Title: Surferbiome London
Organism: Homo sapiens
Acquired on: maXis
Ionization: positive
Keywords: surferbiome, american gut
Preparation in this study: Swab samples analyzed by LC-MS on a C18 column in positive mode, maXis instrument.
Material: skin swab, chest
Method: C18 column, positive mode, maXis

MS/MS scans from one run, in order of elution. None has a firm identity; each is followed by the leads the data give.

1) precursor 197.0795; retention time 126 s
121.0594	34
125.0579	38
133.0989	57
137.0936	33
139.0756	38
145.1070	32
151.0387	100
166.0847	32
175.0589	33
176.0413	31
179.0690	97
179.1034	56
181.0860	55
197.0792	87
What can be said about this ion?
Mass differences fit H2O to 179.0690. Fragments with one fitting formula: 145.1070 C5H13N4O+, 139.0756 C8H11O2+. Formula: undetermined. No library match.

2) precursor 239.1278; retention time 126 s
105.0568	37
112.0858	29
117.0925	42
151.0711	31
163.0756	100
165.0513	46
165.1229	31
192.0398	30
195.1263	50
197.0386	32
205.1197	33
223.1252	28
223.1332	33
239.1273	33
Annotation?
Tentative composition C13H19O4+. Much of the strong signal is not assigned to this ion.

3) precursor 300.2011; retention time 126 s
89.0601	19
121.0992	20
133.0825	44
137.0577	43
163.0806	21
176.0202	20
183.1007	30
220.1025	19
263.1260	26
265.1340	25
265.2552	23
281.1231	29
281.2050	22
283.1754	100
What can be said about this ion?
Tentative composition C12H30NO7+. A better scan would help confirm this. Much of the strong signal is not assigned to this ion.

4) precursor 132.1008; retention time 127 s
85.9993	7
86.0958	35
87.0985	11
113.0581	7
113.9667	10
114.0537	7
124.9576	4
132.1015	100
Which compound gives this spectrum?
Mass differences fit CH2O2 to 86.0958. Fragments with one fitting formula: 86.0958 C5H12N+. Possible markers: 86.0958 (leucine or isoleucine immonium). Formula: undetermined. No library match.

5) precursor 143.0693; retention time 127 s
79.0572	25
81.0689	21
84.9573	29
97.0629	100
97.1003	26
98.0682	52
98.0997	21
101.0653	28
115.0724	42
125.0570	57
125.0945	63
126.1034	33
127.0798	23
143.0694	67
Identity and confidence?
Mass differences fit H2O to 125.0570, CH2O2 to 97.0629. Fragments with one fitting formula: 81.0689 C6H9+. Formula: undetermined. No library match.

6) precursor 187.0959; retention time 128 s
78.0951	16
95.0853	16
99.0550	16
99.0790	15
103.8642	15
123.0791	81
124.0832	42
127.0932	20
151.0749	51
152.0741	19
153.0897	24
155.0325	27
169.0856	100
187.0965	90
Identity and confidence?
Tentative composition C9H15O4+.

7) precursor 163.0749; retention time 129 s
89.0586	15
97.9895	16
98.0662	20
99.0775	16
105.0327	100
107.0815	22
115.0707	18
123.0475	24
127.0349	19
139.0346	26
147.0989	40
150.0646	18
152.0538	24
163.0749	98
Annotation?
Tentative composition C10H11O2+. A better scan would help confirm this. Much of the strong signal is not assigned to this ion.

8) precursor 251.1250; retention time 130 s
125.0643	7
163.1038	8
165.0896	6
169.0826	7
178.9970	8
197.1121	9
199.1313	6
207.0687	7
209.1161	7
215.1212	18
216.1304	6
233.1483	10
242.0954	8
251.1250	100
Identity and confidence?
Tentative composition C12H20NaO4+. Another ion of the same compound would help confirm this.

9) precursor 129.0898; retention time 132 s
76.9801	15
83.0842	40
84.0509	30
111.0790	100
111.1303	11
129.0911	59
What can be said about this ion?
Mass differences fit H2O to 111.0790, CH2O2 to 83.0842. Formula: undetermined. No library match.

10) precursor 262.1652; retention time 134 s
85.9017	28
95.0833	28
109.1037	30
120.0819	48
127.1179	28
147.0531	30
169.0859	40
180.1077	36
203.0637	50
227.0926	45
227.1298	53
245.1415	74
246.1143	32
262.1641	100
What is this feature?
Tentative composition C12H24NO5+. A better scan would help confirm this. Much of the strong signal is not assigned to this ion.

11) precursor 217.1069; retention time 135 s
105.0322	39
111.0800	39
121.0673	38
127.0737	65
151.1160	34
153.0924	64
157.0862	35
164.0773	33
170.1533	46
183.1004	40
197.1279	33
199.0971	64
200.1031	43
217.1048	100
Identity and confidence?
Tentative composition C10H17O5+.

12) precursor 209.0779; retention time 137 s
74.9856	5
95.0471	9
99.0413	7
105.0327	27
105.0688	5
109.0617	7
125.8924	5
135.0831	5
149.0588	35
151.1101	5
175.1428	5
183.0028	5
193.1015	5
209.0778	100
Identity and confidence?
Tentative composition C9H14NaO4+. A better scan would help confirm this.

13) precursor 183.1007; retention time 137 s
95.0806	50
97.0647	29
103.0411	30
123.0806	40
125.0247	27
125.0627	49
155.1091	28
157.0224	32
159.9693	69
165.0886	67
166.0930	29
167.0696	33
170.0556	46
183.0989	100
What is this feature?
Mass differences fit H2O to 165.0886. Fragments with one fitting formula: 123.0806 C8H11O+, 97.0647 C6H9O+. Formula: undetermined. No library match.

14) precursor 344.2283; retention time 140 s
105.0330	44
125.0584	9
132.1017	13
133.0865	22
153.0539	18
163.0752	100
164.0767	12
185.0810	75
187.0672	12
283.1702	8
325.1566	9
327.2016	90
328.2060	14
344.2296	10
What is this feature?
Likely heptaethylene glycol, OCCOCCOCCOCCOCCOCCOCCO (C14H30O8, [M+NH4]+). A better scan would help confirm this. Confidence 0.83.
Assigned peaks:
- 344.2296 precursor
- 327.2016 C14H31O8+ (loss of NH3)
- 185.0810 C9H13O4+ (loss of C5H21NO4)
- 163.0752 C10H11O2+ (loss of C4H23NO6)
- 153.0539 C8H9O3+ (loss of C6H25NO5)
- 125.0584 C7H9O2+
- 105.0330 C7H5O+
Chance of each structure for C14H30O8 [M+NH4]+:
- heptaethylene glycol, OCCOCCOCCOCCOCCOCCOCCO 0.83
- other 0.17

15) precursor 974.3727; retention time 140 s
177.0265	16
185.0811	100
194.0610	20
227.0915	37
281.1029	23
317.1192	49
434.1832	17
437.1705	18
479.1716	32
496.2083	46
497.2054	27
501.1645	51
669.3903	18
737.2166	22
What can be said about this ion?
Likely Kelampayoside A, COc1cc(OC2OC(COC3OCC(O)(CO)C3O)C(O)C(O)C2O)cc(OC)c1OC or a close isomer (C20H30O13, [2M+NH4]+). Another ion of the same compound would help confirm this. Confidence 0.83.
Assigned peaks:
- 737.2166 C23H45O26+
- 497.2054 C17H37O16+
- 496.2083 C31H30NO5+
- 479.1716 C20H31O13+
- 437.1705 C29H25O4+
- 434.1832 C15H32NO13+
- 317.1192 C24H15N+•
- 281.1029 C17H15NO3+•
- 227.0915 C11H15O5+
- 185.0811 C9H13O4+
